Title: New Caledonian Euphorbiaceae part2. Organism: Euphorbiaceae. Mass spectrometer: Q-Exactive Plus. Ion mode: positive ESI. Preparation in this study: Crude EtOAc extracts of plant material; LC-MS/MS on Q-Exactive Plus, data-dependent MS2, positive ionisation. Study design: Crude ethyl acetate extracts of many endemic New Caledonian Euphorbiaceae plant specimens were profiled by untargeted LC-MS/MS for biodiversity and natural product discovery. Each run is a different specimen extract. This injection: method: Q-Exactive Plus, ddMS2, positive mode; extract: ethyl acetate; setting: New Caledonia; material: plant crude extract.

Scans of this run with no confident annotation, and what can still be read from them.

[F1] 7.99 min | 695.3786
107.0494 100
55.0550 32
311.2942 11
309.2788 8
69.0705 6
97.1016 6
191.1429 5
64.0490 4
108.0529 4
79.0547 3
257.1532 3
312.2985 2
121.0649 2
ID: Small ions: 107.0494 C7H7O+, 97.1016 C7H13+, 69.0705 C5H9+. No formula scored well. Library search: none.

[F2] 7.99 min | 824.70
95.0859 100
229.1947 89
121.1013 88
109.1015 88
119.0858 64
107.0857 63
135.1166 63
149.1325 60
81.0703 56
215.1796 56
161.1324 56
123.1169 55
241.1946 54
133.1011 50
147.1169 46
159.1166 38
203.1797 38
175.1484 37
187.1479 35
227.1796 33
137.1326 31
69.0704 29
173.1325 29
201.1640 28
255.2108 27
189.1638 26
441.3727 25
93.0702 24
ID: Small ions: 161.1324 C12H17+, 159.1166 C12H15+, 149.1325 C11H17+, 119.0858 C9H11+, 109.1015 C8H13+, 107.0857 C8H11+, 95.0859 C7H11+, 81.0703 C6H9+. No formula scored well. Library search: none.

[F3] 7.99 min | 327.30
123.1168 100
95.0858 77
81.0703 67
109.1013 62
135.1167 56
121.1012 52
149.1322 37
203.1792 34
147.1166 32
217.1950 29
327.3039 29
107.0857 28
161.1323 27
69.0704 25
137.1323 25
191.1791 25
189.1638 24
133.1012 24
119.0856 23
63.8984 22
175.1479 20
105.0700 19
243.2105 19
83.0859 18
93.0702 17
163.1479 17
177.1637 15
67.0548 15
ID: Small ions: 137.1323 C10H17+, 119.0856 C9H11+, 109.1013 C8H13+, 107.0857 C8H11+, 105.0700 C8H9+, 95.0858 C7H11+, 81.0703 C6H9+, 69.0704 C5H9+. No formula scored well. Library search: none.

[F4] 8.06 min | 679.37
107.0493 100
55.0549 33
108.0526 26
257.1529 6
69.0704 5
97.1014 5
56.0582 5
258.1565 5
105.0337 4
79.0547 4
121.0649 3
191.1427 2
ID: Small ions: 107.0493 C7H7O+, 69.0704 C5H9+. No formula scored well. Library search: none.

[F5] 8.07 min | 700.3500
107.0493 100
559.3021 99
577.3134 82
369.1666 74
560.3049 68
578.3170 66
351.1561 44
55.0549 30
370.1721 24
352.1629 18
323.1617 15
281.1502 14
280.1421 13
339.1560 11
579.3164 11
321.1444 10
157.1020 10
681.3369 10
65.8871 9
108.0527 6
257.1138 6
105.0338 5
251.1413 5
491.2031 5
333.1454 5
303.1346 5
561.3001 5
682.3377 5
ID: Small ions: 107.0493 C7H7O+. No formula scored well. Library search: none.

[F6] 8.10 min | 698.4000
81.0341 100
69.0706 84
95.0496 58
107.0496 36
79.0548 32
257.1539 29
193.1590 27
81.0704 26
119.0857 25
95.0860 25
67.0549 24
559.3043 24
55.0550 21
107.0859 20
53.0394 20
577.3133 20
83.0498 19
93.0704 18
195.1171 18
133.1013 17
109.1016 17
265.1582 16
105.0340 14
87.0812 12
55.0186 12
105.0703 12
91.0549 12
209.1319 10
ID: Small ions: 119.0857 C9H11+, 107.0859 C8H11+, 107.0496 C7H7O+, 95.0860 C7H11+, 95.0496 C6H7O+, 81.0704 C6H9+, 81.0341 C5H5O+, 79.0548 C6H7+. No formula scored well. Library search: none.

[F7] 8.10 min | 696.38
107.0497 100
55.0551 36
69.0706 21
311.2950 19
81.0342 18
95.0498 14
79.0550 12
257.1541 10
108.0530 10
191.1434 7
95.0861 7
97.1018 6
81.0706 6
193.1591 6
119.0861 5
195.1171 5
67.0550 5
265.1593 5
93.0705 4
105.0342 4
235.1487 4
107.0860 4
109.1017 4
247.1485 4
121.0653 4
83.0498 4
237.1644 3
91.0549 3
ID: Small ions: 119.0861 C9H11+, 107.0497 C7H7O+, 97.1018 C7H13+, 95.0861 C7H11+, 95.0498 C6H7O+. No formula scored well. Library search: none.

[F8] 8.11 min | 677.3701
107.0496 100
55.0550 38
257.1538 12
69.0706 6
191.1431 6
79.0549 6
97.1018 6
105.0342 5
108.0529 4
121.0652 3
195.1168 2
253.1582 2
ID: Small ions: 107.0496 C7H7O+, 97.1018 C7H13+. No formula scored well. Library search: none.
